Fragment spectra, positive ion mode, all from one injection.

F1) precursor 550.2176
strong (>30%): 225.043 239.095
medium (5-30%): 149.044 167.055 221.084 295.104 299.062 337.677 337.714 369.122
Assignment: Likely siloxane background ion. It comes off at 0.1 min.

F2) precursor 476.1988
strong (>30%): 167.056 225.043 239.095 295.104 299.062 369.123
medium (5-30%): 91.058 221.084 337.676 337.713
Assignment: Likely siloxane background ion. It comes off at 0.2 min.

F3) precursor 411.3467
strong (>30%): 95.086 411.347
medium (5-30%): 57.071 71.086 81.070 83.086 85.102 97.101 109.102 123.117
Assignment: Best ion formula, uncertain: C25H47O4+. It comes off at 0.4 min.

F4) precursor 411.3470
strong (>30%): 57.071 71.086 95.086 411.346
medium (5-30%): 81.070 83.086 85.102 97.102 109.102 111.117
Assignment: Best ion formula, uncertain: C25H47O4+. It comes off at 0.7 min.

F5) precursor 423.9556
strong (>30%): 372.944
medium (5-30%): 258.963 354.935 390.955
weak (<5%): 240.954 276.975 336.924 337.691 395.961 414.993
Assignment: Likely inorganic or metal-containing ion. It comes off at 1.7 min.

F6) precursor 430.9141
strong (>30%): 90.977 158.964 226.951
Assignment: Likely inorganic or metal-containing ion. It comes off at 1.8 min.

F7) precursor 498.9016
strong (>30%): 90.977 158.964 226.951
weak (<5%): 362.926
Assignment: Probably not a sample metabolite as such: salt cluster ion, C7H3O10F6Na6+. It comes off at 1.8 min.

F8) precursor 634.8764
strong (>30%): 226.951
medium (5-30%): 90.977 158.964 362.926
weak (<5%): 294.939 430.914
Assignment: Likely inorganic or metal-containing ion. It comes off at 1.8 min.

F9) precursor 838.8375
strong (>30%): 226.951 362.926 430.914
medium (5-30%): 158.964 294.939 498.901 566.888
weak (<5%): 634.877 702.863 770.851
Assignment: Probably not a sample metabolite as such: salt cluster ion, C12H8O20F6Na11+. It comes off at 1.8 min.

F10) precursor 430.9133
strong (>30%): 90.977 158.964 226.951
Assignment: Likely inorganic or metal-containing ion. It comes off at 1.8 min.

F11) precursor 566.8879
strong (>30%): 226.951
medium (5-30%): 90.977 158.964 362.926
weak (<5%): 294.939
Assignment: Likely inorganic or metal-containing ion. It comes off at 1.8 min.

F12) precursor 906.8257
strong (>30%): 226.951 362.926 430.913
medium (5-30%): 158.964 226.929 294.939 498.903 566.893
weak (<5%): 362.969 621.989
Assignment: Probably not a sample metabolite as such: salt cluster ion, C13H13O26Na14+. It comes off at 1.8 min.

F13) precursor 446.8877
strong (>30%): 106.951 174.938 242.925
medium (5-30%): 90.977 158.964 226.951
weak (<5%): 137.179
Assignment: Likely inorganic or metal-containing ion. It comes off at 1.8 min.

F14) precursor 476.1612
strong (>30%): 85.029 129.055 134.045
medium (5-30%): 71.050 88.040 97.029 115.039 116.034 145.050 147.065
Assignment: Composition C16H30NO15+; not identified further. A better scan would help confirm this. It comes off at 1.9 min.

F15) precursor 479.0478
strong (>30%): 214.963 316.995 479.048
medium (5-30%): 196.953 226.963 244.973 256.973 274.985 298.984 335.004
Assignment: Likely inorganic or metal-containing ion. It comes off at 1.9 min.

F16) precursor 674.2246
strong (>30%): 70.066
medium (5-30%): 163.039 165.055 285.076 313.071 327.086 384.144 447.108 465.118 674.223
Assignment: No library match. Formula candidates: C36H36NO12+, score 0.44. Fragments with one fitting formula: 70.066 C4H8N+. Commonly read as 70.066 (proline immonium), though other structures fit. It comes off at 1.9 min.

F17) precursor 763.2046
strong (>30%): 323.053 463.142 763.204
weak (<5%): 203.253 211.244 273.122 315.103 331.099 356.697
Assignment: Best ion formula, uncertain: C33H40NaO19+. Class: Flavonoids. It comes off at 2.0 min.

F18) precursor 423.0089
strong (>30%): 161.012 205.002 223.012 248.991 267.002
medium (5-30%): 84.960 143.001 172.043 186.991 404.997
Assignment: Likely metal adduct ion. It comes off at 2.3 min.

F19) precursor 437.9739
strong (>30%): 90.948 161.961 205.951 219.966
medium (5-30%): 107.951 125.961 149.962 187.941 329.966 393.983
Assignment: Likely inorganic or metal-containing ion. It comes off at 2.3 min.

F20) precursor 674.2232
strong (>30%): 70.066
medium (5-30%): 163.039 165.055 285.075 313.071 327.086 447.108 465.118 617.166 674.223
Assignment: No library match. Formula candidates: C36H36NO12+, score 0.50. Fragments with one fitting formula: 70.066 C4H8N+. Commonly read as 70.066 (proline immonium), though other structures fit. It comes off at 3.3 min.

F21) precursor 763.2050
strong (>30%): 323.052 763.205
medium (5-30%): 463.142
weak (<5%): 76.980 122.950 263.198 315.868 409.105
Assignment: Best ion formula, uncertain: C33H40NaO19+. Class: Flavonoids. It comes off at 3.6 min.

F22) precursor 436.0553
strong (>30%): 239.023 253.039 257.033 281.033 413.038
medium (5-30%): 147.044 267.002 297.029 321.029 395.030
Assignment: Likely metal adduct ion. It comes off at 3.6 min.

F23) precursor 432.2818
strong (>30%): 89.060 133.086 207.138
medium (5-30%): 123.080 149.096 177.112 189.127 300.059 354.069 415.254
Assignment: Likely Nonaethylene glycol, OCCOCCOCCOCCOCCOCCOCCOCCOCCO (C18H38O10, [M+NH4]+). Class: Organooxygen compounds. It comes off at 3.9 min.
Possible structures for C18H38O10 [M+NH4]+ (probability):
  Nonaethylene glycol, OCCOCCOCCOCCOCCOCCOCCOCCOCCO, p=0.82
  something else, p=0.18

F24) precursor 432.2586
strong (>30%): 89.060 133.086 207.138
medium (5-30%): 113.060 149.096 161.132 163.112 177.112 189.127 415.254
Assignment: Likely formula C21H34O8 ([M+NH4]+, ion C21H38NO8+). It comes off at 3.9 min.

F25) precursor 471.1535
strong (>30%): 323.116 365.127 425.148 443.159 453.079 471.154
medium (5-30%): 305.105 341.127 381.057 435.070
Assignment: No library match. No confident formula. Mass differences fit CO to 443.159, CH2O2 to 425.148. It comes off at 3.9 min.

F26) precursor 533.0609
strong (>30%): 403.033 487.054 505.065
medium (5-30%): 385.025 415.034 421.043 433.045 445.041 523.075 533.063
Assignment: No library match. Formula candidates: C20H21O15S+, score 0.10. Mass differences fit CO to 505.065. It comes off at 4.2 min.

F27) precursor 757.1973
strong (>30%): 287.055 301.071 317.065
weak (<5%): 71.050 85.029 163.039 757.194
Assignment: Best ion formula, uncertain: C36H37O18+. It comes off at 4.3 min.
Possible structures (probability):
  Perillanin, O=C(C=Cc1ccc(O)cc1)OCC1OC(Oc2cc3c(OC4OC(CO)C(O)C(O)C4O)cc(O)cc3[o+]c2-c2ccc(O)c(O)c2)C(O)C(O)C1O as [M]+, p=0.17
  Cyanidin 3-(6''-p-coumarylsophoroside), O=C(C=Cc1ccc(O)cc1)OCC1OC(Oc2cc3c(O)cc(O)cc3[o+]c2-c2ccc(O)c(O)c2)C(OC2OC(CO)C(O)C(O)C2O)C(O)C1O as [M]+, p=0.07
  CC1OC(Oc2cc(O)c3c(=O)c(OC4OC(COC(=O)C=Cc5ccc(O)c(O)c5)C(O)C(O)C4O)c(-c4ccc(O)cc4)oc3c2)C(O)C(O)C1O as [M+H]+, p=0.05
  something else, p=0.71

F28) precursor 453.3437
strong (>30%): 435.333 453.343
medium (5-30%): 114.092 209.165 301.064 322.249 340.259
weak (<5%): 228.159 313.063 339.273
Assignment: [M+H]+ of C24H44N4O4; best candidate, uncertain: O=C1CCCCCNC(=O)CCCCCNC(=O)CCCCCNC(=O)CCCCCN1. It comes off at 4.3 min.
Possible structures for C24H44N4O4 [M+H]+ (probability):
  O=C1CCCCCNC(=O)CCCCCNC(=O)CCCCCNC(=O)CCCCCN1, p=0.62
  something else, p=0.38

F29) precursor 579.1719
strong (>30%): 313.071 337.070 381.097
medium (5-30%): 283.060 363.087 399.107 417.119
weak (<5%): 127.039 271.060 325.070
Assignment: Tentatively CC1OC(c2c(OC3OC(CO)C(O)C(O)C3O)cc3oc(-c4ccc(O)cc4)cc(=O)c3c2O)C(O)C(O)C1O or a related isomer (C27H30O14, [M+H]+). Class: Flavonoids. It comes off at 4.4 min.

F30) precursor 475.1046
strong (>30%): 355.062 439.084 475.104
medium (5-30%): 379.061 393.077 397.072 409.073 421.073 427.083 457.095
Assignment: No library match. Formula candidates: C14H23N2O16+, score 0.58. Mass differences fit H2O to 457.095, 2 H2O to 439.084, 3 H2O to 421.073. It comes off at 4.4 min.

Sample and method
Species: Begonia
Acquired on: Orbitrap Fusion
Material: leaf
Setting: botanical garden, adult live plants
Dataset: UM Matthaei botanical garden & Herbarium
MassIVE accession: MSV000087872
